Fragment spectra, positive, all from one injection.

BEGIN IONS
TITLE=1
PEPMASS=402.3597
89.033 5
113.964 3
121.104 5
123.084 2
123.117 4 C9H15+
132.019 4
156.868 4
169.015 3
174.966 4
175.027 4
179.033 4
213.096 4
225.046 2
239.916 4
256.883 3
257.003 4
271.045 4
276.988 5
277.890 4
283.090 4
283.264 100 C18H35O2+
284.267 21
285.049 6
293.000 3
310.124 4
321.873 3
322.008 3
322.126 3
334.839 3
336.899 3
340.216 5
347.235 4
357.989 3
359.213 4
373.085 3
402.358 71 precursor
END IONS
Best ion formula, uncertain: C23H48NO4+. Retention time: 323 s.

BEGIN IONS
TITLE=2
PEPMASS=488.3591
89.059 45
113.138 11
118.087 12 C5H12NO2+
119.051 14
121.066 31 C8H9O+
133.085 67
135.013 14
147.081 22 C10H11O+
157.984 13
163.117 16
165.097 12
177.109 19
209.026 11
209.119 21 C15H15N+•
222.165 13
230.957 11
233.194 12
258.078 16
265.159 18 C19H21O+
271.151 17
274.754 12
277.184 14
278.220 16
279.227 11
322.849 14
323.242 12 C16H35O6+
336.960 13
359.210 100 C18H31O7+
384.056 12
405.170 12
443.042 12
443.210 12
471.333 62 C26H47O7+ (NH3 lost)
472.321 15
473.343 13
488.357 16 precursor
END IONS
Best ion formula, uncertain: C26H50NO7+. Retention time: 327 s.
Possible structures for C26H46O7 [M+NH4]+ (probability): CC(C)(C)CC(C)(C)c1ccc(OCCOCCOCCOCCOCCOCCO)cc1: 0.09; CCCCCCCCOCCOCCOCCOCCOCCOCCOc1ccccc1: 0.08; CCCCCCCCc1ccc(OCCOCCOCCOCCOCCOCCO)cc1: 0.05; other: 0.78

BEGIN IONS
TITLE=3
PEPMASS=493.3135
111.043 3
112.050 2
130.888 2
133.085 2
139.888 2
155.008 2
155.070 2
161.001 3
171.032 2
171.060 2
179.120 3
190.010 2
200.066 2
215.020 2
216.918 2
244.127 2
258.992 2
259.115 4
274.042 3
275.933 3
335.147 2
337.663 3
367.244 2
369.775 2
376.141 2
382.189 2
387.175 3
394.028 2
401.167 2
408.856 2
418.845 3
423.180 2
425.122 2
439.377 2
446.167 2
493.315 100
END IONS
Best ion formula, uncertain: C26H46NaO7+. Another ion of the same compound would help confirm this. Retention time: 327 s.

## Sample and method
Instrument: maXis
Run details: run type: pooled QC
Project: CMI - UVA Fecal Metabolomics 10.11.2018
